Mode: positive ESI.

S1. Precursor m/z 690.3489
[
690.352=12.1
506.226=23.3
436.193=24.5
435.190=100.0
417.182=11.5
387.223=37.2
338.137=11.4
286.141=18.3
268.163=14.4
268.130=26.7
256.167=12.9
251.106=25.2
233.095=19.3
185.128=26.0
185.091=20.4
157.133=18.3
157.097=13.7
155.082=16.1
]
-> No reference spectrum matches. No confident formula. Low-mass fragments fit 157.133 C8H17N2O+, 155.082 C7H11N2O2+. Observed at 3.8 min.

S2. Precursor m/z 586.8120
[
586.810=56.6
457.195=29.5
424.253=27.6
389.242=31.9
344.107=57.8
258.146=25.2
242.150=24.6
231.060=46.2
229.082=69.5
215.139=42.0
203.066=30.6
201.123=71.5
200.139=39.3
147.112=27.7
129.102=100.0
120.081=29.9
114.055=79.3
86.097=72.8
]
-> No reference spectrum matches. No confident formula. Low-mass fragments fit 129.102 C6H13N2O+, 120.081 C8H10N+, 114.055 C5H8NO2+, 86.097 C5H12N+. Observed at 3.8 min.

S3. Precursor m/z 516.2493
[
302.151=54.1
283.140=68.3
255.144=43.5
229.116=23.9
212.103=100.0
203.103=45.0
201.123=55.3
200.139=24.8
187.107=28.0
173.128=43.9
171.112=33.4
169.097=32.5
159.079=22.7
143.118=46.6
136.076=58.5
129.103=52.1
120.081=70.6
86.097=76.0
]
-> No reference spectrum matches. No confident formula. Low-mass fragments fit 169.097 C8H13N2O2+, 143.118 C7H15N2O+, 136.076 C8H10NO+, 129.103 C6H13N2O+, 120.081 C8H10N+, 86.097 C5H12N+. Observed at 3.8 min.

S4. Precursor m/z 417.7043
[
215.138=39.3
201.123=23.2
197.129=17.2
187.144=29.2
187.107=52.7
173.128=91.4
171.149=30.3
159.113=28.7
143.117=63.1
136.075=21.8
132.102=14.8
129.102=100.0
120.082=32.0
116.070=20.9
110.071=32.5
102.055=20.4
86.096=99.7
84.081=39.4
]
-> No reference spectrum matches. No confident formula. Low-mass fragments fit 159.113 C7H15N2O2+, 132.102 C6H14NO2+, 129.102 C6H13N2O+, 110.071 C5H8N3+, 102.055 C4H8NO2+, 86.096 C5H12N+, 84.081 C5H10N+. Observed at 3.9 min.

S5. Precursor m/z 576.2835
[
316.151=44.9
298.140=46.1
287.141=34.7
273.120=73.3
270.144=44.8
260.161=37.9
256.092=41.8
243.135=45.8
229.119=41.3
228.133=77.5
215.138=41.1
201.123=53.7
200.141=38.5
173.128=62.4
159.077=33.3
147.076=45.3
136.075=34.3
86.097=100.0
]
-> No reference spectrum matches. No confident formula. Low-mass fragments fit 173.128 C8H17N2O2+. Observed at 3.9 min.

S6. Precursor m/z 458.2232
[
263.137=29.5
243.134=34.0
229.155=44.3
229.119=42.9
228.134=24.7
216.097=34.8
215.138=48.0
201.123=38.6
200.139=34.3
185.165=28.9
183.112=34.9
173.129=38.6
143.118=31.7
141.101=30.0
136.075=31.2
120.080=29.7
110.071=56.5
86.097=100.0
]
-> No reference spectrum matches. No confident formula. Low-mass fragments fit 173.129 C8H17N2O2+, 143.118 C7H15N2O+, 136.075 C8H10NO+, 110.071 C5H8N3+, 86.097 C5H12N+. Observed at 3.9 min.

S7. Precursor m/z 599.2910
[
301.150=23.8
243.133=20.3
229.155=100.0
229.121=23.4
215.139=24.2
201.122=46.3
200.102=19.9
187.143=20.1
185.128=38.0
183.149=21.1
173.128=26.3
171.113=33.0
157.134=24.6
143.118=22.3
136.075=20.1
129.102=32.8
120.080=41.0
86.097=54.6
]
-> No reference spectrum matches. No confident formula. Low-mass fragments fit 171.113 C8H15N2O2+, 157.134 C8H17N2O+, 143.118 C7H15N2O+, 129.102 C6H13N2O+, 120.080 C8H10N+, 86.097 C5H12N+. Observed at 3.9 min.

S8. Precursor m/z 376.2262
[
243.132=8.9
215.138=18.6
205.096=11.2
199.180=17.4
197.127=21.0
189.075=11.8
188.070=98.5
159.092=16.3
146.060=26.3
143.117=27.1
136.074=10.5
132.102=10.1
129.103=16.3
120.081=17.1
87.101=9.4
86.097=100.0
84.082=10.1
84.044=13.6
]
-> Tentatively Met-Leu-Leu, CSCCC(N)C(=O)NC(CC(C)C)C(=O)NC(CC(C)C)C(=O)O or a related isomer (C17H33N3O4S, [M+H]+). A better scan would help confirm this. Observed at 4.0 min.
Peaks: 84.044 C4H6NO+ | 84.082 C5H10N+ | 86.097 C5H12N+ | 120.081 C8H10N+ | 129.103 C6H13N2O+ | 132.102 C6H14NO2+ | 143.117 C7H15N2O+ | 146.060 C9H8NO+ | 159.092 C10H11N2+ | 188.070 C11H10NO2+ | 199.180 C11H23N2O+

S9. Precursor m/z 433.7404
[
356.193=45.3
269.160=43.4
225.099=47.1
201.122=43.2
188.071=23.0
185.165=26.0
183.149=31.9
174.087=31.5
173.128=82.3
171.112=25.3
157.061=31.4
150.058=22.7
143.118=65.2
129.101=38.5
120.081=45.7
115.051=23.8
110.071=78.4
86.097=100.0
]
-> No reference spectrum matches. No confident formula. Low-mass fragments fit 157.061 C6H9N2O3+, 143.118 C7H15N2O+, 120.081 C8H10N+, 115.051 C4H7N2O2+, 110.071 C5H8N3+, 86.097 C5H12N+. Observed at 4.0 min.

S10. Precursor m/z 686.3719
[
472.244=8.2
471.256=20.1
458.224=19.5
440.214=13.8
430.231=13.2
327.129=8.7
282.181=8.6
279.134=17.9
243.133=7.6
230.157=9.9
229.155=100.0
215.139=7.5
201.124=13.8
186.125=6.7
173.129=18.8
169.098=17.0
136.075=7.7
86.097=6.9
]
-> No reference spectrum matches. No confident formula. Low-mass fragments fit 173.129 C8H17N2O2+, 169.098 C8H13N2O2+, 86.097 C5H12N+. Observed at 4.0 min.

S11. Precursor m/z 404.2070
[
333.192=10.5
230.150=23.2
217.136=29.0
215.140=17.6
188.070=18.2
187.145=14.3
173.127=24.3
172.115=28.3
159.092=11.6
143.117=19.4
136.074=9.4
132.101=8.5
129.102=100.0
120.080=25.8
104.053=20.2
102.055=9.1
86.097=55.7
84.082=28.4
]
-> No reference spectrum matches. No confident formula. Low-mass fragments fit 129.102 C6H13N2O+, 102.055 C4H8NO2+, 86.097 C5H12N+. Observed at 4.0 min.

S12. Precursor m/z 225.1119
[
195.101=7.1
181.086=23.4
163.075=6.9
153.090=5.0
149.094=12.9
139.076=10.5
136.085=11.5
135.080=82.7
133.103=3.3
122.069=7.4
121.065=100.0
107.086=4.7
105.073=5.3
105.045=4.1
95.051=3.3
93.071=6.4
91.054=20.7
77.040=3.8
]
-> Ion C12H17O4+, likely [M+H]+ of C12H16O4; structure open. Observed at 4.1 min.
Peaks: 91.054 C7H7+ | 93.071 C7H9+ | 107.086 C8H11+ | 121.065 C8H9O+ | 135.080 C9H11O+ (C3H6O3 lost) | 139.076 C8H11O2+ (C4H6O2 lost) | 163.075 C10H11O2+ (C2H6O2 lost) | 181.086 C10H13O3+ (C2H4O lost) | 195.101 C11H15O3+ (CH2O lost)

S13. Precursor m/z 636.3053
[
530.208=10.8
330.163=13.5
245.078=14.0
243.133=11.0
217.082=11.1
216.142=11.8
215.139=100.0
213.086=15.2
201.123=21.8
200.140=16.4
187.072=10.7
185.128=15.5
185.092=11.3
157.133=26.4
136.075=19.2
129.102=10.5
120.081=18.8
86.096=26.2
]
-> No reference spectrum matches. No confident formula. Low-mass fragments fit 136.075 C8H10NO+, 129.102 C6H13N2O+, 120.081 C8H10N+, 86.096 C5H12N+. Observed at 4.1 min.

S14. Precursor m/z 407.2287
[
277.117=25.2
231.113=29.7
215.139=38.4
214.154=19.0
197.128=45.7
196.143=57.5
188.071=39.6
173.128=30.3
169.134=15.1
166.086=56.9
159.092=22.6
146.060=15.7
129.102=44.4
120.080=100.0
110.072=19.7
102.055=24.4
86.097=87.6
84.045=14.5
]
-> Tentatively Gln-Leu-Phe, CC(C)CC(NC(=O)C(N)CCC(N)=O)C(=O)NC(Cc1ccccc1)C(=O)O or a related isomer (C20H30N4O5, [M+H]+). Class: Polypeptides. Observed at 4.1 min.
Peaks: 84.045 C4H6NO+ | 86.097 C5H12N+ | 102.055 C4H8NO2+ | 110.072 C5H8N3+ | 120.080 C8H10N+ | 129.102 C6H13N2O+ | 146.060 C9H8NO+ | 159.092 C10H11N2+ | 166.086 C9H12NO2+ | 169.134 C9H17N2O+ | 173.128 C8H17N2O2+ | 188.071 C11H10NO2+ | 197.128 C10H17N2O2+ | 215.139 C10H19N2O3+ | 231.113 C13H15N2O2+
Chance of each structure for C20H30N4O5 [M+H]+: Gln-Leu-Phe, CC(C)CC(NC(=O)C(N)CCC(N)=O)C(=O)NC(Cc1ccccc1)C(=O)O 0.23 | Gln-Ile-Phe, CCC(C)C(NC(=O)C(N)CCC(N)=O)C(=O)NC(Cc1ccccc1)C(=O)O 0.11 | none of these 0.66

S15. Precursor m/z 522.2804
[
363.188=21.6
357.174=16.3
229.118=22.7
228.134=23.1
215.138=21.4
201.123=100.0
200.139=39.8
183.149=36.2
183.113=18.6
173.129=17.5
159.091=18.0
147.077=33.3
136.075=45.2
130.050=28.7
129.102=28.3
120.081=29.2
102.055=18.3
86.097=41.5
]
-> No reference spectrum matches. Formula candidates: C26H40N3O8+ (86% of fragment height). Low-mass fragments fit 173.129 C8H17N2O2+, 159.091 C10H11N2+, 136.075 C8H10NO+, 130.050 C5H8NO3+, 129.102 C6H13N2O+, 120.081 C8H10N+, 102.055 C4H8NO2+, 86.097 C5H12N+. Observed at 4.1 min.

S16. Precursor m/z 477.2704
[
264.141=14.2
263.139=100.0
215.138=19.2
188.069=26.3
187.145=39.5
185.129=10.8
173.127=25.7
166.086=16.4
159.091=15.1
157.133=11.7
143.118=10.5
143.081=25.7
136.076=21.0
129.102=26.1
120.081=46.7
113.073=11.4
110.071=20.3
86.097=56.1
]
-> Ion formula probably C24H37N4O6+. Observed at 4.1 min.
Peaks: 86.097 C5H12N+ | 110.071 C5H8N3+ | 120.081 C8H10N+ | 129.102 C6H13N2O+ | 136.076 C8H10NO+ | 143.081 C6H11N2O2+ | 143.118 C7H15N2O+ | 157.133 C8H17N2O+ | 159.091 C10H11N2+ | 166.086 C9H12NO2+ | 185.129 C9H17N2O2+ | 187.145 C9H19N2O2+ | 188.069 C9H8N4O+• | 263.139 C14H19N2O3+

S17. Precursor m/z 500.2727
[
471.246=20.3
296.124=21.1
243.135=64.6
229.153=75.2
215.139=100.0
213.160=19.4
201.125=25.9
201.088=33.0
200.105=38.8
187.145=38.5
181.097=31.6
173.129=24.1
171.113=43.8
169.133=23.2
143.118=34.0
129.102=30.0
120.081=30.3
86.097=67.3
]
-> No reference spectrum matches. Formula candidates: C25H39N3NaO6+ (96% of fragment height). Low-mass fragments fit 173.129 C8H17N2O2+, 171.113 C8H15N2O2+, 169.133 C9H17N2O+, 143.118 C7H15N2O+, 120.081 C8H10N+, 86.097 C5H12N+. Observed at 4.2 min.

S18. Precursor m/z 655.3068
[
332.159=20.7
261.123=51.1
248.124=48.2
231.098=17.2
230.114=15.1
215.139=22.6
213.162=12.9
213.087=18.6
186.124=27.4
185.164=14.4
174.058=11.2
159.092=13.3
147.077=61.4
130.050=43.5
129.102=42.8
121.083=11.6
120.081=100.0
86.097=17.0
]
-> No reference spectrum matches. No confident formula. Low-mass fragments fit 159.092 C10H11N2+, 147.077 C5H11N2O3+, 130.050 C5H8NO3+, 120.081 C8H10N+, 86.097 C5H12N+. Observed at 4.2 min.

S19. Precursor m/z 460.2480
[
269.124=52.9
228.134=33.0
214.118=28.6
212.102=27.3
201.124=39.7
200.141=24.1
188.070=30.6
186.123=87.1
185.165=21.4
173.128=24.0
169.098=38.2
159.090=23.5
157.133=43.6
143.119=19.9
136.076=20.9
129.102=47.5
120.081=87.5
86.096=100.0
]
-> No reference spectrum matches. No confident formula. Low-mass fragments fit 169.098 C8H13N2O2+, 143.119 C7H15N2O+, 136.076 C8H10NO+, 120.081 C8H10N+, 86.096 C5H12N+. Observed at 4.2 min.

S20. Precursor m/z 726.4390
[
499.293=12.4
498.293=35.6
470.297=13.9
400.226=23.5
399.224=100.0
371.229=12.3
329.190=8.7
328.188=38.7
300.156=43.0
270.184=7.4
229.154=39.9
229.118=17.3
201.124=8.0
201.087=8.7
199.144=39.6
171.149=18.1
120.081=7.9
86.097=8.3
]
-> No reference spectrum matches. No confident formula. Low-mass fragments fit 171.149 C9H19N2O+, 120.081 C8H10N+. Observed at 4.2 min.

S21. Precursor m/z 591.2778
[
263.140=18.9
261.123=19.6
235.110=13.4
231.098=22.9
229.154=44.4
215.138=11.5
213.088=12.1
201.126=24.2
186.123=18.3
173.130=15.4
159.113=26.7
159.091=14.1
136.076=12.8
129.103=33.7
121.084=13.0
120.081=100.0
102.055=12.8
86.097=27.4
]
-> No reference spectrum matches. No confident formula. Low-mass fragments fit 159.113 C7H15N2O2+, 136.076 C8H10NO+, 129.103 C6H13N2O+, 120.081 C8H10N+, 102.055 C4H8NO2+. Observed at 4.2 min.

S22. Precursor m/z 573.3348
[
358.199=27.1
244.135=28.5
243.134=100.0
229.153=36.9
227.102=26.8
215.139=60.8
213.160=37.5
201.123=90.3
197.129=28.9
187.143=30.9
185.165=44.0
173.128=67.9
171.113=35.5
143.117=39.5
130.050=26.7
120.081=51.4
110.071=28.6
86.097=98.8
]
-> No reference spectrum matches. No confident formula. Low-mass fragments fit 171.113 C8H15N2O2+, 130.050 C5H8NO3+, 120.081 C8H10N+, 110.071 C5H8N3+, 86.097 C5H12N+. Observed at 4.3 min.

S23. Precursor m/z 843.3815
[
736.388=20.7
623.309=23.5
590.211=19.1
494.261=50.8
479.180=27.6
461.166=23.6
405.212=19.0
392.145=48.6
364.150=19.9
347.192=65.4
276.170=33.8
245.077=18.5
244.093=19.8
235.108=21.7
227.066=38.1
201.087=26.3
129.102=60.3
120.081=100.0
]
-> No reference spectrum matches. No confident formula. Low-mass fragments fit 129.102 C6H13N2O+, 120.081 C8H10N+. Observed at 4.3 min.

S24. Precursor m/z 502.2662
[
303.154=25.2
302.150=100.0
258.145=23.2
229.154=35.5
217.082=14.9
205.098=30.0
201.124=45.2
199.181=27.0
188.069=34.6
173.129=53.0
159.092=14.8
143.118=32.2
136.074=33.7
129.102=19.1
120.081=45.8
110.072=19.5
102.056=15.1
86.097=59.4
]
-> Ion formula probably C25H36N5O6+. Observed at 4.3 min.
Peaks: 86.097 C5H12N+ | 110.072 C5H8N3+ | 120.081 C8H10N+ | 129.102 C6H13N2O+ | 136.074 C6H8N4+• | 143.118 C7H15N2O+ | 159.092 C10H11N2+ | 173.129 C8H17N2O2+ | 188.069 C9H8N4O+• | 199.181 C11H23N2O+ | 201.124 C9H17N2O3+ | 205.098 C11H13N2O2+ | 217.082 C8H13N2O5+ | 258.145 C11H20N3O4+ | 302.150 C16H20N3O3+

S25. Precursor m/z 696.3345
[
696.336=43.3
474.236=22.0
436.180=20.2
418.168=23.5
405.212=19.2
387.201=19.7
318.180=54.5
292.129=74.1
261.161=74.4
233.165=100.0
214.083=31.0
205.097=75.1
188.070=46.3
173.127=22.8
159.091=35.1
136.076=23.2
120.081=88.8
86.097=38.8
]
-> Ion formula probably C34H46N7O9+. Observed at 4.3 min.
Peaks: 86.097 C5H12N+ | 120.081 C8H10N+ | 136.076 C8H10NO+ | 188.070 C11H10NO2+ | 205.097 C11H13N2O2+ | 214.083 C8H12N3O4+ | 233.165 C14H21N2O+ | 261.161 C15H21N2O2+ | 292.129 C14H18N3O4+ | 387.201 C19H31O8+ | 418.168 C14H24N7O8+ | 436.180 C14H26N7O9+ | 474.236 C23H32N5O6+ | 696.336 C34H46N7O9+ (precursor)

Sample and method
Species: Kyphosus vaigiensis
Acquired on: maXis
Preparation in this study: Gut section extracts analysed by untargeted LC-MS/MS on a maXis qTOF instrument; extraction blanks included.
Material: gut (foregut or midgut)
Setting: wild-caught
Treatment: wild diet
Title: Kyphosid gut samples from Kona monodiet trials Feb 2020
